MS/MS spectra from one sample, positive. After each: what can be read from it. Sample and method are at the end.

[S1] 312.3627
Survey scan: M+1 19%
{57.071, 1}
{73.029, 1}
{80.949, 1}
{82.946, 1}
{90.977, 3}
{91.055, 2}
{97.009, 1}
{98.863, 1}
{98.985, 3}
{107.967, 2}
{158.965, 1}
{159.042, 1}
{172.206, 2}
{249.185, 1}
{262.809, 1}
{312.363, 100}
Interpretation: Small ions: 172.206 C11H26N+, 91.055 C7H7+, 73.029 C3H5O2+, 57.071 C4H9+. Commonly read as 91.055 (benzyl or tropylium), though other structures fit. Formula: undetermined. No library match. Observed at 4.2 min. Energy setting: 27.5.

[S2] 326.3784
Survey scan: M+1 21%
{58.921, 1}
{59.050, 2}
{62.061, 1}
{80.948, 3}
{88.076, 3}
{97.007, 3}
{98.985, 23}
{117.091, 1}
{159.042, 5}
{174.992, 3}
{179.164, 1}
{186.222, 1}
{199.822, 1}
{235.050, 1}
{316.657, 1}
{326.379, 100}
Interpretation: Small ions: 117.091 C6H13O2+, 88.076 C4H10NO+, 62.061 C2H8NO+, 59.050 C3H7O+. Formula: undetermined. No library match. Observed at 4.2 min. Energy setting: 27.5.

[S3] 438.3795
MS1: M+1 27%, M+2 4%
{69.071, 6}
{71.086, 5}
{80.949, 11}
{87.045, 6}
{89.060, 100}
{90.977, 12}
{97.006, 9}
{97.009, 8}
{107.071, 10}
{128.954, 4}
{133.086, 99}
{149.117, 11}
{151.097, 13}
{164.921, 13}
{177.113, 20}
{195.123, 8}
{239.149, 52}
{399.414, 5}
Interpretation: Likely formula C23H48O6 ([M+NH4]+, ion C23H52NO6+). Class: Organooxygen compounds. Confidence 0.87. Observed at 4.2 min. Energy setting: 27.5.
Assigned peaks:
  m/z 69.071 C5H9+
  m/z 71.086 C5H11+
  m/z 87.045 C4H7O2+
  m/z 107.071 C4H11O3+
  m/z 149.117 C7H17O3+
  m/z 151.097 C6H15O4+
  m/z 195.123 C8H19O5+
  m/z 239.149 C10H23O6+
Candidates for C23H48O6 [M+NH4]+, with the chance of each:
  2-[2-[2-[2-(2-tridecoxyethoxy)ethoxy]ethoxy]ethoxy]ethanol, CCCCCCCCCCCCCOCCOCCOCCOCCOCCO: 0.13
  CCCCCCCCCCCC(C)OCCOCCOCCOCCOCCO (in silico): 0.08
  CCCCCCCC(CCCCC)OCCOCCOCCOCCOCCO: 0.03
  other: 0.76

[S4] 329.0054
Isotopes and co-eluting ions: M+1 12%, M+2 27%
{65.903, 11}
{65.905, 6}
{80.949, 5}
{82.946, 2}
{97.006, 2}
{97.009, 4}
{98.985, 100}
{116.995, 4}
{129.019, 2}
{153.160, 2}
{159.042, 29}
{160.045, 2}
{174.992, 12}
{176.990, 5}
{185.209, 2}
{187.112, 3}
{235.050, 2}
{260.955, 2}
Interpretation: Tentative composition C9H19Cl3O4P+. What was isolated is the M+2 isotope of that ion. Observed at 4.2 min. Energy setting: 27.5.

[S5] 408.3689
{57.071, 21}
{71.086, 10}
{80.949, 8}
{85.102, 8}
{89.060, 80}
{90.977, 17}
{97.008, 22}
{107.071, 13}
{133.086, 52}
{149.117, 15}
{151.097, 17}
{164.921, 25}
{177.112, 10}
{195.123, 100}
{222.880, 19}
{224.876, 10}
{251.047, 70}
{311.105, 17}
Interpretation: Tentative composition C22H50NO5+. Confidence 0.64. The spectrum may be mixed. Observed at 4.2 min. Energy setting: 27.5.
Assigned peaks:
  m/z 57.071 C4H9+
  m/z 71.086 C5H11+
  m/z 85.102 C6H13+
  m/z 107.071 C4H11O3+
  m/z 149.117 C7H17O3+
  m/z 151.097 C6H15O4+
  m/z 195.123 C8H19O5+
Candidates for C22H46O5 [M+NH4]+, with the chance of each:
  2-[2-[2-(2-tetradecoxyethoxy)ethoxy]ethoxy]ethanol, CCCCCCCCCCCCCCOCCOCCOCCOCCO: 0.39
  CCCCCCCCCCCCC(C)OCCOCCOCCOCCO (in silico): 0.03
  other: 0.58

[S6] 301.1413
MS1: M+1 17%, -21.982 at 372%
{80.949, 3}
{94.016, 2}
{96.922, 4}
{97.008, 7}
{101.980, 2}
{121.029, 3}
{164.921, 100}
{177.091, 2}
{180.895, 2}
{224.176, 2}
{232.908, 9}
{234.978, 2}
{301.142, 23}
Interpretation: Ion formula C16H22NaO4+; adduct and structure open. Another ion of the same compound would help confirm this. Much of the strong signal is not assigned to this ion. Observed at 4.2 min. Energy setting: 27.5.

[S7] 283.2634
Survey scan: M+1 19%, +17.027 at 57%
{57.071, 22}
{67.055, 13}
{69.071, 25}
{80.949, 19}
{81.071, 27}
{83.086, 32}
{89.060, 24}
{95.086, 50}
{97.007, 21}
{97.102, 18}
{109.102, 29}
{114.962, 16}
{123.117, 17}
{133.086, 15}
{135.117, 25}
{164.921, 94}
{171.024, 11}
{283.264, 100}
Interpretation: Likely formula C18H34O2 ([M+H]+, ion C18H35O2+). Confidence 0.90. Observed at 4.2 min. Energy setting: 27.5.
Assigned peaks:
  m/z 57.071 C4H9+
  m/z 67.055 C5H7+
  m/z 69.071 C5H9+
  m/z 81.071 C6H9+
  m/z 83.086 C6H11+
  m/z 95.086 C7H11+
  m/z 97.102 C7H13+
  m/z 109.102 C8H13+
  m/z 123.117 C9H15+
  m/z 135.117 C10H15+
  m/z 283.264 C18H35O2+ precursor

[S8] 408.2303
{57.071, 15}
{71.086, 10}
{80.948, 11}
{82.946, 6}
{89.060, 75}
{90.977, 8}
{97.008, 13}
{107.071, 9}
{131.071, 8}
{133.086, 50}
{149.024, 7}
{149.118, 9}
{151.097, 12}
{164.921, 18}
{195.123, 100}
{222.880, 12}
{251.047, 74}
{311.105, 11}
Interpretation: Small ions: 149.118 C7H17O3+, 131.071 C6H11O3+, 107.071 C4H11O3+, 89.060 C4H9O2+, 71.086 C5H11+, 57.071 C4H9+. Commonly read as 89.060 (polyethylene glycol unit), though other structures fit. Formula: undetermined. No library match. The spectrum may be mixed. Observed at 4.3 min. Energy setting: 27.5.

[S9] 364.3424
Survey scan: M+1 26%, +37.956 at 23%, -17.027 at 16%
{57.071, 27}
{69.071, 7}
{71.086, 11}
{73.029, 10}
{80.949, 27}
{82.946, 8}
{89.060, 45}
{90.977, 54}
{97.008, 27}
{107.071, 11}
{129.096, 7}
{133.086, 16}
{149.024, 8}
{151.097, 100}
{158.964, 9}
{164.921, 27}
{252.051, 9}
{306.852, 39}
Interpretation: Tentatively 2-[2-(2-tetradecoxyethoxy)ethoxy]ethanol, CCCCCCCCCCCCCCOCCOCCOCCO or a related isomer (C20H42O4, [M+NH4]+). Confidence 0.59. Observed at 4.3 min. Energy setting: 27.5.
Assigned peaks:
  m/z 57.071 C4H9+
  m/z 69.071 C5H9+
  m/z 71.086 C5H11+
  m/z 73.029 C3H5O2+
  m/z 107.071 C4H11O3+
  m/z 151.097 C6H15O4+
Candidates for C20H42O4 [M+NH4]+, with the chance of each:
  2-[2-(2-tetradecoxyethoxy)ethoxy]ethanol, CCCCCCCCCCCCCCOCCOCCOCCO: 0.59
  other: 0.41

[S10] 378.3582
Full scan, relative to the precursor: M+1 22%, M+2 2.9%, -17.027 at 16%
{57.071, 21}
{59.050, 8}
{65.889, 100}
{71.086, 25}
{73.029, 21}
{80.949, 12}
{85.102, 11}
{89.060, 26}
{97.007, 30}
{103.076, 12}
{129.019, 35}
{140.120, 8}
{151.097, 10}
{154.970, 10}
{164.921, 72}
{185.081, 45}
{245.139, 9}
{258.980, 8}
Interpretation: Tentative composition C21H48NO4+. Observed at 4.3 min. Energy setting: 27.5.

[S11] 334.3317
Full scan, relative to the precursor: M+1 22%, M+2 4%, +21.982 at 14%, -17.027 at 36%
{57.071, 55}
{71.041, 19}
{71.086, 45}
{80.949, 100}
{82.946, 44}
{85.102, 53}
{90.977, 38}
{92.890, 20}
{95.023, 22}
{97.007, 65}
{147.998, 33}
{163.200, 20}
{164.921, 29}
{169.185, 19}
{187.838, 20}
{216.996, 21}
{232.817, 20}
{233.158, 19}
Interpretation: Tentative composition C19H44NO3+. Much of the strong signal is not assigned to this ion. Observed at 4.3 min. Energy setting: 27.5.

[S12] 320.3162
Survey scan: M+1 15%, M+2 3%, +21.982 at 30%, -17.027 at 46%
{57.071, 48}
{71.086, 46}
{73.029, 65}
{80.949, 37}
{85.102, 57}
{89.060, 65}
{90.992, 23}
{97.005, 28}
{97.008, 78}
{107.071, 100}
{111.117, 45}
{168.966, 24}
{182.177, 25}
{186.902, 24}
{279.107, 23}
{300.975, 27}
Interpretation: Tentative composition C18H42NO3+. Confidence 0.55. Observed at 4.3 min. Energy setting: 27.5.
Assigned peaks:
  m/z 57.071 C4H9+
  m/z 71.086 C5H11+
  m/z 73.029 C3H5O2+
  m/z 85.102 C6H13+
  m/z 107.071 C4H11O3+
  m/z 111.117 C8H15+
Candidates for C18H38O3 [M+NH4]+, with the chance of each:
  2-(2-tetradecoxyethoxy)ethanol, CCCCCCCCCCCCCCOCCOCCO: 0.29
  other: 0.71

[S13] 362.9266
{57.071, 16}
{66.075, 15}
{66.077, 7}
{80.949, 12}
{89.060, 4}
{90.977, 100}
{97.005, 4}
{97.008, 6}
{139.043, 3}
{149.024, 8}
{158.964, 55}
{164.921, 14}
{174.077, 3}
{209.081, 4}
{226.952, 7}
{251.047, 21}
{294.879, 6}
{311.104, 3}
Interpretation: Probably not a sample metabolite as such: salt cluster ion, C5H5O10Na6+. Confidence 0.94. The spectrum may be mixed. Observed at 4.3 min. Energy setting: 27.5.

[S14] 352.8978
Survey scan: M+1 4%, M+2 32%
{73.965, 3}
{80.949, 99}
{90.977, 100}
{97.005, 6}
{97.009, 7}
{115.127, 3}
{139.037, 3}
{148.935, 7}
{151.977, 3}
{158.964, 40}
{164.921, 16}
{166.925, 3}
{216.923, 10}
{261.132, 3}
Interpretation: Likely inorganic or metal-containing ion. Confidence 0.80. Observed at 4.3 min. Energy setting: 27.5.

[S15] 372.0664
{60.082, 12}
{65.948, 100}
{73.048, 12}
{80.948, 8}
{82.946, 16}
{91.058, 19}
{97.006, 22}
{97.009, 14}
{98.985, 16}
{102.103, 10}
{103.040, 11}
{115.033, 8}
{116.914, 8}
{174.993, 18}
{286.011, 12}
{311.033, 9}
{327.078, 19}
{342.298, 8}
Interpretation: Small ions: 103.040 C4H7O3+, 102.103 C4H12N3+, 60.082 C3H10N+. Formula: undetermined. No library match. The spectrum may be mixed. Observed at 4.3 min. Energy setting: 27.5.

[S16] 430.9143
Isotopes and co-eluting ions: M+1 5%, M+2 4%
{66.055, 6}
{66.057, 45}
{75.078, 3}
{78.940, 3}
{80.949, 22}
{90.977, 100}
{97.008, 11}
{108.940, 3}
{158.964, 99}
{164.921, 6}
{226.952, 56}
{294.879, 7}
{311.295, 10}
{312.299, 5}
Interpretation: Probably not a sample metabolite as such: salt cluster ion, C6H6O12Na7+. Confidence 0.84. Observed at 4.3 min. Energy setting: 27.5.

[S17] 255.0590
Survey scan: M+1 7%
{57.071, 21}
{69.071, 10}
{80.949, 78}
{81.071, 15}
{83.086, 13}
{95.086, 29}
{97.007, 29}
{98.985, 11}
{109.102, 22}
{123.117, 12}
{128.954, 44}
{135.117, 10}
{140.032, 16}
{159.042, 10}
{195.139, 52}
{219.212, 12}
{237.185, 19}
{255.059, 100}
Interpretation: Formula: undetermined. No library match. Observed at 4.3 min. Energy setting: 27.5.

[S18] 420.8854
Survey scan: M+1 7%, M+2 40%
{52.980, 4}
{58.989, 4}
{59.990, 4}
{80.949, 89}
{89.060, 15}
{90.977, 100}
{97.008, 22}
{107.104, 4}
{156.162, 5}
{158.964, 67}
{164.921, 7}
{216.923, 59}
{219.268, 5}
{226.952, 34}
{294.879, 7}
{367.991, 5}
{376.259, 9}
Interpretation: Likely inorganic or metal-containing ion. Confidence 0.80. Observed at 4.3 min. Energy setting: 27.5.

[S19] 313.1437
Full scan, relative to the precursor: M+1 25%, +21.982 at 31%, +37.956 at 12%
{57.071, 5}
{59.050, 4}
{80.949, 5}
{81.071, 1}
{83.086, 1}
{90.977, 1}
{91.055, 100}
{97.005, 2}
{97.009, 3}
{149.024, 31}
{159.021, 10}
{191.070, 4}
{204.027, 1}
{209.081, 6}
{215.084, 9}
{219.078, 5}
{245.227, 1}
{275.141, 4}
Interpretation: Likely Benzyl butyl phthalate, CCCCOC(=O)c1ccccc1C(=O)OCc1ccccc1 or a close isomer (C19H20O4, [M+H]+). Class: Benzene and substituted derivatives. Confidence 0.83. Observed at 4.4 min. Energy setting: 27.5.
Assigned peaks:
  m/z 57.071 C4H9+
  m/z 91.055 C7H7+
  m/z 149.024 C8H5O3+
  m/z 209.081 C11H13O4+
Candidates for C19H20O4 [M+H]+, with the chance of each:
  Benzyl butyl phthalate, CCCCOC(=O)c1ccccc1C(=O)OCc1ccccc1: 0.83
  other: 0.17

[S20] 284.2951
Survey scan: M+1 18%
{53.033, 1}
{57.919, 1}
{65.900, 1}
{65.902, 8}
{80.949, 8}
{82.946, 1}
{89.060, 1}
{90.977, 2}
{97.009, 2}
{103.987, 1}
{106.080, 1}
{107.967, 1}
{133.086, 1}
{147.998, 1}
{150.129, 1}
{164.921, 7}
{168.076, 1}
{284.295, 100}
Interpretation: Tentative composition C18H38NO+. This spectrum alone may not be enough to confirm it. Observed at 4.4 min. Energy setting: 27.5.

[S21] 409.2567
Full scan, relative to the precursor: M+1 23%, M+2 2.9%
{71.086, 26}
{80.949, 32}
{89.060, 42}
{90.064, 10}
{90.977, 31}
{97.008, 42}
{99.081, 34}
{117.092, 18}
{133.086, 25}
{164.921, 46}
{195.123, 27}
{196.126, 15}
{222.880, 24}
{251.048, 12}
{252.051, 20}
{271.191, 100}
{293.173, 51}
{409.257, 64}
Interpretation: Tentatively Tricaproin (C6:0), CCCCCC(=O)OCC(COC(=O)CCCCC)OC(=O)CCCCC (C21H38O6, [M+Na]+). Class: Glycerolipids. Confidence 0.61. Observed at 4.4 min. Energy setting: 27.5.
Assigned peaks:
  m/z 71.086 C5H11+
  m/z 99.081 C6H11O+
  m/z 117.092 C6H13O2+
  m/z 195.123 C8H19O5+
  m/z 196.126 C15H16+•
  m/z 271.191 C15H27O4+
  m/z 293.173 C15H26NaO4+
  m/z 409.257 C21H38NaO6+ precursor
Candidates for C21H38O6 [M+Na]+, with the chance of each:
  Tricaproin (C6:0), CCCCCC(=O)OCC(COC(=O)CCCCC)OC(=O)CCCCC: 0.61
  2,3-bis(2-ethylbutanoyloxy)propyl 2-ethylbutanoate, CCC(CC)C(=O)OCC(COC(=O)C(CC)CC)OC(=O)C(CC)CC: 0.06
  2,3-bis(2-methylpentanoyloxy)propyl 2-methylpentanoate, CCCC(C)C(=O)OCC(COC(=O)C(C)CCC)OC(=O)C(C)CCC: 0.06
  other: 0.27

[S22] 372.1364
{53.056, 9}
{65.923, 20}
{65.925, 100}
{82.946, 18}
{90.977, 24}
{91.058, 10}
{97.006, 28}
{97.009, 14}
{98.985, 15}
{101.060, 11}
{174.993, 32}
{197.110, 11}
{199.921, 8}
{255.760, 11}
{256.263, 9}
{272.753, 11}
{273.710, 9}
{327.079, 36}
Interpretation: Precursor loses C2H7N to 327.079. Small ions: 101.060 C5H9O2+. Formula: undetermined. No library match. The spectrum may be mixed. Observed at 4.4 min. Energy setting: 27.5.

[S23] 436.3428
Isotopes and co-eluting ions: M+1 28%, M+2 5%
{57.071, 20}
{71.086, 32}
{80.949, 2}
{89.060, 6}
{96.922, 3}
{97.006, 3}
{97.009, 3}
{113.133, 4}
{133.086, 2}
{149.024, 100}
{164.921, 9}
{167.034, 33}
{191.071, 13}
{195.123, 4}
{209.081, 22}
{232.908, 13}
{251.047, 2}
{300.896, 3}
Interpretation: Tentatively Diisononyl phthalate, CC(C)CCCCCCOC(=O)c1ccccc1C(=O)OCCCCCCC(C)C or a related isomer (C26H42O4, [M+NH4]+). Class: Benzene and substituted derivatives. Confidence 0.68. Observed at 4.4 min. Energy setting: 27.5.
Assigned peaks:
  m/z 57.071 C4H9+
  m/z 71.086 C5H11+
  m/z 113.133 C8H17+
  m/z 149.024 C8H5O3+
  m/z 167.034 C8H7O4+
  m/z 191.071 C11H11O3+
  m/z 209.081 C11H13O4+
Candidates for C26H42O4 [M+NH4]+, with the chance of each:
  Diisononyl phthalate, CC(C)CCCCCCOC(=O)c1ccccc1C(=O)OCCCCCCC(C)C: 0.27
  3-O-pentadecyl 1-O-propyl benzene-1,3-dicarboxylate, CCCCCCCCCCCCCCCOC(=O)c1cccc(C(=O)OCCC)c1: 0.03
  Dinonyl phthalate, CCCCCCCCCOC(=O)c1ccccc1C(=O)OCCCCCCCCC: 0.03
  Octyl decyl phthalate, CCCCCCCCCCOC(=O)c1ccccc1C(=O)OCCCCCCCC: 0.03
  other: 0.64

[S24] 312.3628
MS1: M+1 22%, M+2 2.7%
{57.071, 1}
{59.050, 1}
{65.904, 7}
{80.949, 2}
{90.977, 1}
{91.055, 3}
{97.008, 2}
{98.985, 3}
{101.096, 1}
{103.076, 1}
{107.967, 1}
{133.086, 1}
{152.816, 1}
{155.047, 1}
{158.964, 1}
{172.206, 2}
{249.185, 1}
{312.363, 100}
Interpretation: Small ions: 172.206 C11H26N+, 103.076 C5H11O2+, 101.096 C6H13O+, 91.055 C7H7+, 59.050 C3H7O+, 57.071 C4H9+. Commonly read as 91.055 (benzyl or tropylium), though other structures fit. Formula: undetermined. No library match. Observed at 4.4 min. Energy setting: 27.5.

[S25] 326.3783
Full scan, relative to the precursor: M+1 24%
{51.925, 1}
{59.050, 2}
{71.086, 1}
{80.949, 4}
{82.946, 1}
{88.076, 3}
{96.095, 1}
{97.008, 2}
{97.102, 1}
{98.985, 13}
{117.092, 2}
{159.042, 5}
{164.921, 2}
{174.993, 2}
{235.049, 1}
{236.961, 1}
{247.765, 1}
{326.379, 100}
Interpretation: Tentative composition C22H48N+. This spectrum alone may not be enough to confirm it. Observed at 4.4 min. Energy setting: 27.5.

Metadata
Organism: Homo sapiens
Mass spectrometer: Thermo Q Exactive Orbitrap
Study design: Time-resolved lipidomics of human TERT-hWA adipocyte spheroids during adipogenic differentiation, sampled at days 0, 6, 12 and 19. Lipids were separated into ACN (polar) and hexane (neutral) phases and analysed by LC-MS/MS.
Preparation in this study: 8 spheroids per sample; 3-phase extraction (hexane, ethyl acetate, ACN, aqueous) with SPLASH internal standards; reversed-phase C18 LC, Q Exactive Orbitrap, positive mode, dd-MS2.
Sample: method: hexane phase; reversed phase C18; positive mode; material: Adipocyte spheroids; strain: TERT-hWA; time: day 12; treatment: adipogenic differentiation cocktail; extract: hexane phase
Project: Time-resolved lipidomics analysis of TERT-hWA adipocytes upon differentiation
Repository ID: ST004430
